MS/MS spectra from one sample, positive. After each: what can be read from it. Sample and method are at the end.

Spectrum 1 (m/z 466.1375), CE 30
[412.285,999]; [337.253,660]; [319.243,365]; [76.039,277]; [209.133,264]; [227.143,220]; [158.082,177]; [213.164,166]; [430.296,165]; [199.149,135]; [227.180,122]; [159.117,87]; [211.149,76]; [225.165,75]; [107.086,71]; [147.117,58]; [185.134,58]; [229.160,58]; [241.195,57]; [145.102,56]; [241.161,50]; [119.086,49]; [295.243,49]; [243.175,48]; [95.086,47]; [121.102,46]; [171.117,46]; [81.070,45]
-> Small ions: 159.117 C12H15+, 158.082 C7H12NO3+, 147.117 C11H15+, 145.102 C11H13+, 107.086 C8H11+, 76.039 C2H6NO2+. The spectrum may be mixed. tR 6.3 min.

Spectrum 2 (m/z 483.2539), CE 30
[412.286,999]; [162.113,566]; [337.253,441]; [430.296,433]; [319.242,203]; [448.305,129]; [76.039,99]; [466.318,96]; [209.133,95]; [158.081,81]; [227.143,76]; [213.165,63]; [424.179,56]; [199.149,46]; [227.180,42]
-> Small ions: 162.113 C7H16NO3+, 158.081 C7H12NO3+, 76.039 C2H6NO2+. The spectrum may be mixed. tR 6.4 min.

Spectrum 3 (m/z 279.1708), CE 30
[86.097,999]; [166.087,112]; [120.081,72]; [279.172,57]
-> [M+H]+ of C15H22N2O3; a weak lead is H-Leu-Phe-OH, CC(C)CC(N)C(=O)NC(Cc1ccccc1)C(=O)O or something close to it. Likely class: Carboxylic acids and derivatives. tR 6.3 min.
Peak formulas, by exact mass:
m/z 86.097 C5H12N+
m/z 120.081 C8H10N+
m/z 166.087 C9H12NO2+
m/z 279.172 C15H23N2O3+ (precursor)
Ranked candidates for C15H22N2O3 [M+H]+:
H-Leu-Phe-OH, CC(C)CC(N)C(=O)NC(Cc1ccccc1)C(=O)O, p=0.52
H-Ile-Phe, CCC(C)C(N)C(=O)NC(Cc1ccccc1)C(=O)O, p=0.06
none of these, p=0.42

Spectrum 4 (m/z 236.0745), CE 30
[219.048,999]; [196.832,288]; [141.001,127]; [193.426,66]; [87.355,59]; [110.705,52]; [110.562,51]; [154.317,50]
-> The ion is C12H14NO2S+. A better scan would help confirm this. tR 6.2 min.
Peak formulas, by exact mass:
m/z 141.001 C6H5O2S+
m/z 219.048 C12H11O2S+

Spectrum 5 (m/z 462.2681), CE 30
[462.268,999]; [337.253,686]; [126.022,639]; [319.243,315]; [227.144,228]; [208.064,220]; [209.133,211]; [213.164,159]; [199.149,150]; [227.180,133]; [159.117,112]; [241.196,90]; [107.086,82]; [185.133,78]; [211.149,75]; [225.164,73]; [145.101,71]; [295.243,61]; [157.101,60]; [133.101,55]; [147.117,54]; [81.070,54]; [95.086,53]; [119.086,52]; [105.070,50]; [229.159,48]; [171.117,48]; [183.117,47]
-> Ion formula probably C26H40NO4S+. tR 6.3 min.
Peak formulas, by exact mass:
m/z 81.070 C6H9+
m/z 95.086 C7H11+
m/z 105.070 C8H9+
m/z 107.086 C8H11+
m/z 119.086 C9H11+
m/z 126.022 C2H8NO3S+
m/z 133.101 C10H13+
m/z 145.101 C11H13+
m/z 147.117 C11H15+
m/z 157.101 C12H13+
m/z 159.117 C12H15+
m/z 171.117 C13H15+
m/z 183.117 C14H15+
m/z 185.133 C14H17+
m/z 199.149 C15H19+
m/z 208.064 C7H14NO4S+
m/z 209.133 C16H17+
m/z 211.149 C16H19+
m/z 213.164 C16H21+
m/z 225.164 C17H21+
m/z 227.144 C16H19O+
m/z 227.180 C17H23+
m/z 229.159 C16H21O+
m/z 241.196 C18H25+
m/z 295.243 C22H31+
m/z 319.243 C24H31+
m/z 337.253 C24H33O+
m/z 462.268 C26H40NO4S+ (precursor)

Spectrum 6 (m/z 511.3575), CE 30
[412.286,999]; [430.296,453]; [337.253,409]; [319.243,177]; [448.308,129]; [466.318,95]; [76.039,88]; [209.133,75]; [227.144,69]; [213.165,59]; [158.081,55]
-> Small ions: 158.081 C7H12NO3+, 76.039 C2H6NO2+. Ranked ion formulas (unconfirmed): C28H51N2O4S+, score 0.24. The spectrum may be mixed. tR 6.3 min.

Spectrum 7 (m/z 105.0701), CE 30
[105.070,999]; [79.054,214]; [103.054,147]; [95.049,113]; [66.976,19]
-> The ion is C8H9+. tR 6.3 min.

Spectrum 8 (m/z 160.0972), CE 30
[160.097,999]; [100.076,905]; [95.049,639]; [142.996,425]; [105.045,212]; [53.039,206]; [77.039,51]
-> Likely formula C7H13NO3 ([M+H]+, ion C7H14NO3+). tR 6.2 min.
Peak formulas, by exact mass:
m/z 53.039 C4H5+
m/z 77.039 C6H5+
m/z 95.049 C6H7O+
m/z 100.076 C5H10NO+
m/z 160.097 C7H14NO3+ (precursor)

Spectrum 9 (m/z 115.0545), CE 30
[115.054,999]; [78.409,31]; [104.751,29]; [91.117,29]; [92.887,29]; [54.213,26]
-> Ion formula probably C9H7+. May be an in-source fragment. tR 6.3 min.

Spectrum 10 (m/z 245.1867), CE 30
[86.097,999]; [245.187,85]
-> [M+H]+ of C12H24N2O3; a weak lead is H-Leu-Ile-OH, CCC(C)C(NC(=O)C(N)CC(C)C)C(=O)O or something close to it. Likely class: Carboxylic acids and derivatives. tR 6.2 min.
Peak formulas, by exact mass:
m/z 86.097 C5H12N+
m/z 245.187 C12H25N2O3+ (precursor)
Ranked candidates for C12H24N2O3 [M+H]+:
Isoleucylisoleucine, CCC(C)C(N)C(=O)NC(C(=O)O)C(C)CC, p=0.06
Leucylleucine, CC(C)CC(N)C(=O)NC(CC(C)C)C(=O)O, p=0.05
H-Leu-Ile-OH, CCC(C)C(NC(=O)C(N)CC(C)C)C(=O)O, p=0.05
H-Ile-Leu-OH, CCC(C)C(N)C(=O)NC(CC(C)C)C(=O)O, p=0.04
none of these, p=0.80

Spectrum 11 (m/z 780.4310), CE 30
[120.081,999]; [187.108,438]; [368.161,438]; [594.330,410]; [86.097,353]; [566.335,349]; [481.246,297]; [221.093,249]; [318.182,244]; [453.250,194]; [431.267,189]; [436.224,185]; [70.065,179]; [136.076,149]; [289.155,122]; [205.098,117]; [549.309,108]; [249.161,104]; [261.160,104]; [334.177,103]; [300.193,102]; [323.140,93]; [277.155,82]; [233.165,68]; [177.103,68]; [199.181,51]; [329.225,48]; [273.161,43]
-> Likely formula C40H57N7O9 ([M+H]+, ion C40H58N7O9+). Likely class: Polypeptides. tR 6.2 min.
Peak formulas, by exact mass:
m/z 70.065 C4H8N+
m/z 86.097 C5H12N+
m/z 120.081 C8H10N+
m/z 136.076 C8H10NO+
m/z 177.103 C10H13N2O+
m/z 187.108 C8H15N2O3+
m/z 199.181 C11H23N2O+
m/z 205.098 C11H13N2O2+
m/z 221.093 C11H13N2O3+
m/z 233.165 C14H21N2O+
m/z 249.161 C14H21N2O2+
m/z 261.160 C15H21N2O2+
m/z 273.161 C16H21N2O2+
m/z 277.155 C15H21N2O3+
m/z 289.155 C16H21N2O3+
m/z 318.182 C17H24N3O3+
m/z 323.140 C19H19N2O3+
m/z 334.177 C17H24N3O4+
m/z 368.161 C20H22N3O4+
m/z 431.267 C23H35N4O4+
m/z 436.224 C25H30N3O4+
m/z 481.246 C26H33N4O5+
m/z 594.330 C32H44N5O6+

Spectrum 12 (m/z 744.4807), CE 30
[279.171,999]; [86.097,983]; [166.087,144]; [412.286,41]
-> Small ions: 166.087 C9H12NO2+, 86.097 C5H12N+. Ranked ion formulas (unconfirmed): C41H66N3O9+, score 0.26. tR 6.3 min.

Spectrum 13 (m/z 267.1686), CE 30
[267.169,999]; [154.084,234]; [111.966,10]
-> Likely formula C12H24N2O3 ([M+Na]+, ion C12H24N2NaO3+). Likely class: Carboxylic acids and derivatives. tR 6.2 min.
Peak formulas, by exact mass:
m/z 154.084 C6H13NNaO2+
m/z 267.169 C12H24N2NaO3+ (precursor)
Ranked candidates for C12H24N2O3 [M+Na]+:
Leucylleucine, CC(C)CC(N)C(=O)NC(CC(C)C)C(=O)O, p=0.27
none of these, p=0.73

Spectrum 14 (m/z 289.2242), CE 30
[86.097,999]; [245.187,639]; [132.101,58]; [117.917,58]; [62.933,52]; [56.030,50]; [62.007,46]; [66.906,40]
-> Ranked ion formulas (unconfirmed): C13H29N4O3+, score 0.63. The first would be C13H28N4O3 as [M+H]+. Assuming C13H29N4O3+: fragment formulas: 245.187 C12H25N2O3+, 132.101 C6H14NO2+, 86.097 C5H12N+. tR 6.2 min.

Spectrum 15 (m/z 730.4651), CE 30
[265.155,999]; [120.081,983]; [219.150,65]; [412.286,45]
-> Small ions: 120.081 C8H10N+. Ranked ion formulas (unconfirmed): C40H64N3O9+, score 0.42. tR 6.2 min.

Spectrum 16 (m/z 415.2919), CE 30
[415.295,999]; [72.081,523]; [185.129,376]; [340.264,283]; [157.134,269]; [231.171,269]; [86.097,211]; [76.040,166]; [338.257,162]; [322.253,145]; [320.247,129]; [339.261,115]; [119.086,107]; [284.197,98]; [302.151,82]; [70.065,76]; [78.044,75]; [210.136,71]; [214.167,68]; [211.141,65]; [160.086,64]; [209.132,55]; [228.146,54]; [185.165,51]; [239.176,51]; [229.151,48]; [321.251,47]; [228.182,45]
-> Small ions: 157.134 C8H17N2O+, 119.086 C9H11+, 86.097 C5H12N+, 76.040 C2H6NO2+, 72.081 C4H10N+, 70.065 C4H8N+. tR 6.3 min.

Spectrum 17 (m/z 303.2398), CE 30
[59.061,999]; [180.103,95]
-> Small ions: 59.061 C2H7N2+. Ranked ion formulas (unconfirmed): C14H31N4O3+, score 0.38. tR 6.2 min.

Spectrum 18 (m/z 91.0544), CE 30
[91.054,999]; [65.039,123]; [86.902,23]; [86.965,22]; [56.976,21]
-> Ion formula probably C7H7+. tR 6.3 min.
Peak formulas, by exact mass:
m/z 65.039 C5H5+
m/z 91.054 C7H7+ (precursor)

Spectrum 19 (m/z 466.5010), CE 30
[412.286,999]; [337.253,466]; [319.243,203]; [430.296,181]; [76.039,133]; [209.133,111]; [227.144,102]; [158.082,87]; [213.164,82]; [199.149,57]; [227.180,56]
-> Small ions: 158.082 C7H12NO3+, 76.039 C2H6NO2+. tR 6.3 min.

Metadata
Sample origin: Homo sapiens
Mass spectrometer: Thermo Q Exactive Plus Orbitrap
Sample metadata: time: time point 3; method: HILIC, positive mode; material: jejunum lumen supernatant; factor: Time point 3
Title: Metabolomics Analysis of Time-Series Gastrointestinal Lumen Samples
